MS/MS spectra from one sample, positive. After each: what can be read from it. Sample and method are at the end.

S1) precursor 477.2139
- Large: 279.138 [C19H19O2+] / 297.150 [C19H21O3+]
- Medium: 99.079 [C6H11O+] / 113.097 [C7H13O+] / 151.035 / 177.087 / 181.066 [C13H9O+] / 211.075 [C14H11O2+] / 213.095 [C7H17O7+] / 223.075 [C15H11O2+] / 225.087 / 233.085 / 233.089 / 234.077 / 237.092 [C16H13O2+] / 251.102 / 251.154 / 252.106 / 261.122 / 263.122 / 265.145 [C15H21O4+] / 266.152 / 267.156 [C15H23O4+] / 269.143 / 280.144 / 298.153 / 461.231 / 474.745
Ion formula probably C25H33O9+. (p = 0.51). Retention 3.4 min.
Chance of each structure for C25H32O9 [M+H]+: 10% OCC1OC(OC2CCc3ccc(O)c(c3)-c3cc(ccc3O)CCC(O)C2)C(O)C(O)C1O; 90% none of these

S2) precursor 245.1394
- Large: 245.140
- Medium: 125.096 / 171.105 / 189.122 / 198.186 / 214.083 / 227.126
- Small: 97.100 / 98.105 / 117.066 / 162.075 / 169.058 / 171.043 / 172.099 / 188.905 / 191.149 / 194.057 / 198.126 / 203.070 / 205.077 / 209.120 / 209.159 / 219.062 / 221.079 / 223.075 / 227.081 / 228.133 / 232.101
Ion formula probably C12H21O5+. This scan alone may not settle the call. Retention 3.1 min.

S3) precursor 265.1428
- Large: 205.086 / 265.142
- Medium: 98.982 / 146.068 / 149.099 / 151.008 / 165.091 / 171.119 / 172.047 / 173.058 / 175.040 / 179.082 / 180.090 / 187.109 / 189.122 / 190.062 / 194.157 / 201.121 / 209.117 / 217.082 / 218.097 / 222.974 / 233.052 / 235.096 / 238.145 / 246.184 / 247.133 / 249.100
Ion formula probably C15H21O4+. Some main peaks are unassigned, so the spectrum may be mixed. Retention 3.2 min.

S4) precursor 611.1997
- Large: 233.076 / 303.086 [C16H15O6+]
- Medium: 85.028 [C4H5O2+] / 129.053 [C6H9O3+] / 219.031 [C11H7O5+] / 234.081 / 263.054 [C13H11O6+] / 281.065 [C13H13O7+] / 301.074 [C9H17O11+] / 304.089 / 372.131 / 421.177 / 422.187 / 431.127 / 449.141 [C22H25O10+] / 465.135 [C22H25O11+] / 466.145
- Small: 147.066 [C6H11O4+] / 147.092 / 153.022 / 177.054 [C10H9O3+] / 287.051 / 303.126 / 346.117 / 411.098 / 413.128 [C15H25O13+] / 423.200 [C22H31O8+] / 432.152
Tentatively Hesperidin, COc1ccc(C2CC(=O)c3c(O)cc(OC4OC(COC5OC(C)C(O)C(O)C5O)C(O)C(O)C4O)cc3O2)cc1O or a related isomer (C28H34O15, [M+H]+). Class: Flavonoids. (p = 0.66). Retention 3.2 min.
Chance of each structure for C28H34O15 [M+H]+: 32% Hesperidin, COc1ccc(C2CC(=O)c3c(O)cc(OC4OC(COC5OC(C)C(O)C(O)C5O)C(O)C(O)C4O)cc3O2)cc1O; 5% COc1cc(O)cc(C2CC(=O)c3c(O)cc(OC4OC(CO)C(O)C(O)C4OC4OC(C)C(O)C(O)C4O)cc3O2)c1; 5% COc1ccc(C=CC(=O)c2c(O)cc(OC3OC(CO)C(O)C(O)C3OC3OC(C)C(O)C(O)C3O)cc2O)cc1O; 4% Clematin, COc1cc(C2CC(=O)c3c(O)cc(OC4OC(COC5OC(C)C(O)C(O)C5O)C(O)C(O)C4O)cc3O2)ccc1O; 3% Neohesperidin, COc1ccc(C2CC(=O)c3c(O)cc(OC4OC(CO)C(O)C(O)C4OC4OC(C)C(O)C(O)C4O)cc3O2)cc1O; 51% none of these

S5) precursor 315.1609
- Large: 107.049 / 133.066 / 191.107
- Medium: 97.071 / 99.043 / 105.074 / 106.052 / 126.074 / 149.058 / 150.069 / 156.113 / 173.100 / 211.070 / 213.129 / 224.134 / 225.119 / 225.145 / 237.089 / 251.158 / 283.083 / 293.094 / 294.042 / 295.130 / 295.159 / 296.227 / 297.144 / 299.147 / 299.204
Ion formula probably C19H23O4+. Some main peaks are unassigned, so the spectrum may be mixed. Retention 3.3 min.

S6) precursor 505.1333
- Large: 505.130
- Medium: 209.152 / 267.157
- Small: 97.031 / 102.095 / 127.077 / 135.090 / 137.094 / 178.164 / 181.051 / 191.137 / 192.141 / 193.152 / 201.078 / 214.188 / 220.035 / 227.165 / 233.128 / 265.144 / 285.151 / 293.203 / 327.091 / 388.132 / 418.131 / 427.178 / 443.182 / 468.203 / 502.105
Ion formula probably C22H26NaO12+. Another ion of the same compound would help confirm this. Retention 3.0 min.

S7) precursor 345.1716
- Large: 137.060 [C8H9O2+] / 163.076 [C10H11O2+]
- Medium: 133.066 [C9H9O+] / 138.062 / 145.065 [C10H9O+] / 181.051 [C9H9O4+] / 189.088 / 295.132 [C19H19O3+ loss of CH6O2] / 327.156 [C20H23O4+ loss of H2O] / 328.168
- Small: 103.058 / 121.068 / 127.113 [C8H15O+] / 151.077 / 152.106 / 165.086 / 181.090 / 193.046 / 203.108 [C13H15O2+] / 214.073 / 265.132 / 267.134 / 296.130 / 310.201 / 321.111 / 325.083 / 328.163 / 343.204
Tentatively Secoisolariciresinol, COc1cc(CC(CO)C(CO)Cc2ccc(O)c(OC)c2)ccc1O (C20H26O6, [M+H-H2O]+). Class: Dibenzylbutane lignans. (p = 0.56). Retention 3.0 min.
Chance of each structure: 56% Secoisolariciresinol, COc1cc(CC(CO)C(CO)Cc2ccc(O)c(OC)c2)ccc1O as [M+H-H2O]+; 20% 3,4-Divanillyltetrahydrofuran, COc1cc(CC2COCC2Cc2ccc(O)c(OC)c2)ccc1O as [M+H]+; 24% none of these

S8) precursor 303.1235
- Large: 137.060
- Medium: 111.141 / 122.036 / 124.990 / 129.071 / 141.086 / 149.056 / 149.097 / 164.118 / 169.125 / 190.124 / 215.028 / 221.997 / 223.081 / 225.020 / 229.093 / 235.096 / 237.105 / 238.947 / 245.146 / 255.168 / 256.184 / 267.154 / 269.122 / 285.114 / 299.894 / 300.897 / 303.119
Ion formula probably C17H19O5+. Some main peaks are unassigned, so the spectrum may be mixed. Retention 3.6 min.

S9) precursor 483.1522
- Large: 181.051 [C9H9O4+]
- Medium: 140.047 / 182.049 / 213.039 [C9H9O6+] / 231.067 [C13H11O4+] / 267.156 [C15H23O4+] / 268.160 / 282.975 / 325.088 [C15H17O8+] / 343.103 [C15H19O9+] / 344.109 / 376.114 / 443.172 / 481.257 / 483.153 [C22H27O12+ precursor]
- Small: 153.200 / 164.103 / 179.111 / 183.054 / 193.140 / 197.077 / 199.058 [C9H11O5+] / 241.071 [C11H13O6+] / 242.141 / 250.181 / 288.077 / 291.067 / 447.116
Ion formula probably C22H27O12+. This scan alone may not settle the call. (p = 0.66). Retention 3.0 min.
Chance of each structure for C22H26O12 [M+H]+: 13% 4-Hydroxy-2-methoxyphenol 1-O-(6-O-syringoyl)glucoside, COc1cc(O)ccc1OC1OC(COC(=O)c2cc(OC)c(O)c(OC)c2)C(O)C(O)C1O; 7% COc1cc(OC2OC(COC(=O)c3cc(OC)c(O)c(OC)c3)C(O)C(O)C2O)ccc1O; 80% none of these

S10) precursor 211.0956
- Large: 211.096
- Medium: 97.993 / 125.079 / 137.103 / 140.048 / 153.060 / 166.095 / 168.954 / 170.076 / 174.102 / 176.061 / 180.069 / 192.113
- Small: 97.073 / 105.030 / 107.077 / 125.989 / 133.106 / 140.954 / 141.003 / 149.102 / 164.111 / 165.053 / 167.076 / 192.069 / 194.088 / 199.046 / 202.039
The ion is C11H15O4+. This scan alone may not settle the call. Retention 3.3 min.

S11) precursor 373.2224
- Large: 193.160 [C13H21O+] / 211.170 [C13H23O2+]
- Medium: 109.102 [C8H13+] / 119.086 [C9H11+] / 133.098 / 135.117 [C10H15+] / 137.097 [C9H13O+] / 149.132 [C11H17+] / 151.149 [C11H19+] / 165.163 [C12H21+] / 175.147 [C13H19+] / 193.083 / 212.173
- Small: 93.064 / 111.080 [C7H11O+] / 120.089 / 123.078 / 136.120 / 137.126 / 167.108 [C10H15O2+] / 191.144 [C13H19O+] / 194.164 / 201.056 [C12H9O3+] / 209.154 [C13H21O2+] / 214.139 / 221.121 / 334.718 / 373.222 [C19H33O7+ precursor]
Tentatively CC1=C(CCC(C)OC2OC(CO)C(O)C(O)C2O)C(C)(C)CC(=O)C1 or a related isomer (C19H32O7, [M+H]+). Class: Fatty Acyls. (p = 0.53). Retention 3.1 min.
Chance of each structure for C19H32O7 [M+H]+: 53% CC1=C(CCC(C)OC2OC(CO)C(O)C(O)C2O)C(C)(C)CC(=O)C1; 47% none of these

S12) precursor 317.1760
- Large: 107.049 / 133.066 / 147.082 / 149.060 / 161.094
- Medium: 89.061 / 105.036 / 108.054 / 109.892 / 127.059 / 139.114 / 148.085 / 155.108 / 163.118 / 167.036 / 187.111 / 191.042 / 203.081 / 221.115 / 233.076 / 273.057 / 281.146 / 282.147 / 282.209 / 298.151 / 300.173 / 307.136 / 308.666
Ion formula probably C19H25O4+. Some main peaks are unassigned, so the spectrum may be mixed. Retention 3.2 min.

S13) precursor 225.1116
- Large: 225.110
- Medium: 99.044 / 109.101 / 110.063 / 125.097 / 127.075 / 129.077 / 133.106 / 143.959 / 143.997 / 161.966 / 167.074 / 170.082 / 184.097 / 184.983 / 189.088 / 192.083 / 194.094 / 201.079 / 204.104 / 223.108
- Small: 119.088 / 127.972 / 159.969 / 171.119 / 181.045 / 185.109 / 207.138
Ion formula probably C12H17O4+. Another ion of the same compound would help confirm this. Retention 3.6 min.

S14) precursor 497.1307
- Large: 181.050 [C9H9O4+]
- Medium: 182.056 / 267.157 / 343.104 [C15H19O9+]
- Small: 123.047 / 153.054 [C8H9O3+] / 155.072 [C8H11O3+] / 225.091 [C15H13O2+] / 249.145 [C15H21O3+] / 259.089 / 268.159 / 269.130 / 271.097 [C16H15O4+] / 273.112 [C16H17O4+] / 313.143 [C19H21O4+] / 325.096 / 326.090 / 344.112 / 352.050 / 467.101 / 495.194
Ion formula probably C22H25O13+. (p = 0.86). Retention 3.0 min.
Chance of each structure for C22H24O13 [M+H]+: 9% COc1cc(C(=O)OCC2OC(Oc3ccc(O)c(C(=O)O)c3)C(O)C(O)C2O)cc(OC)c1O; 3% COc1cc(C(=O)OCC2OC(Oc3cc(C(=O)O)ccc3O)C(O)C(O)C2O)cc(OC)c1O; 88% none of these

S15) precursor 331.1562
- Large: 137.061 [C8H9O2+] / 167.071 [C9H11O3+] / 255.104 [C16H15O3+ loss of C3H8O2]
- Medium: 99.045 [C5H7O2+] / 122.073 / 123.042 [C7H7O2+] / 126.094 / 137.031 / 151.076 [C9H11O2+] / 152.101 / 169.040 / 181.067 / 182.171 / 189.094 / 195.079 [C14H11O+] / 217.146 / 221.061 / 225.090 [C15H13O2+] / 240.120 / 253.086 [C16H13O3+ loss of C3H10O2] / 253.124 [C17H17O2+ loss of C2H6O3] / 254.062 / 271.102 / 273.093 / 288.129 / 294.179 / 301.139 / 331.154 [C19H23O5+ precursor]
Ion formula probably C19H23O5+. (p = 0.57). Retention 3.5 min.

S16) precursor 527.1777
- Large: 181.050 [C9H9O4+]
- Medium: 89.061 [C4H9O2+] / 102.075 / 135.118 [C10H15+] / 153.057 / 168.073 / 177.108 / 185.078 / 199.063 / 213.112 [C11H17O4+] / 219.118 [C17H15+] / 232.130 / 233.077 / 242.104 / 275.093 [C15H15O5+] / 276.157 / 284.068 / 287.098 [C9H19O10+] / 294.135 / 296.148 / 301.108 [C17H17O5+] / 317.104 / 334.147 / 343.105 [C15H19O9+] / 349.173 / 386.225 / 496.182 / 516.821
Ion formula probably C24H31O13+. (p = 0.57). Retention 3.4 min.

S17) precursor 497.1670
- Large: 151.041 [C8H7O3+]
- Medium: 89.058 [C4H9O2+] / 124.080 / 152.045 / 153.058 / 169.048 [C8H9O4+] / 177.114 [C8H17O4+] / 185.083 / 289.139 / 295.079 [C14H15O7+] / 313.094 [C14H17O8+] / 494.263 / 494.766 / 495.266
- Small: 87.045 [C4H7O2+] / 102.071 / 139.081 / 154.061 / 155.101 / 168.107 / 186.085 / 199.130 / 211.071 / 221.133 [C17H17+] / 285.159 / 314.104 / 316.109 / 467.144
Ion formula probably C23H29O12+. (p = 0.57). Retention 3.4 min.
Chance of each structure for C23H28O12 [M+H]+: 13% COc1cc(C(=O)OCC2OC(Oc3cc(OC)c(OC)c(OC)c3)C(O)C(O)C2O)ccc1O; 87% none of these

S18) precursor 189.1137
- Large: 125.098 [C8H13O+ loss of CH2O2 + H2O] / 171.102 [C9H15O3+ loss of H2O] / 189.113 [C9H17O4+ precursor]
- Medium: 97.101 [C7H13+ loss of C2H4O4] / 135.080 [C9H11O+ loss of 3 H2O] / 153.089 [C9H13O2+ loss of 2 H2O] / 172.102
- Small: 93.070 [C7H9+ loss of C2H8O4] / 98.102 / 101.099 / 107.086 [C8H11+ loss of CH6O4] / 109.070 / 109.103 [C8H13+ loss of CH4O4] / 111.078 / 126.100 / 140.071 / 143.108 [C8H15O2+ loss of CH2O2] / 149.061 / 155.107 / 169.079 / 179.071
Tentatively Azelaic acid, O=C(O)CCCCCCCC(=O)O (C9H16O4, [M+H]+). Class: Fatty Acyls. (p = 0.68). Retention 3.2 min.
Chance of each structure for C9H16O4 [M+H]+: 68% Azelaic acid, O=C(O)CCCCCCCC(=O)O; 32% none of these

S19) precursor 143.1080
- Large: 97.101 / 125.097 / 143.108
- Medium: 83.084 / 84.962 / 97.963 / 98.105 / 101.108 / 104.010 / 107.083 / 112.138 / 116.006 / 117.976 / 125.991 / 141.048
Ion formula probably C8H15O2+. Retention 3.4 min.

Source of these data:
Organism or sample type: Homo sapiens
Acquired on: maXis
This injection: extract: ethanol-water (1:1); time: 4 months after first collection (Time2); method: maXis Impact, ESI positive; material: phone surface swab
Project: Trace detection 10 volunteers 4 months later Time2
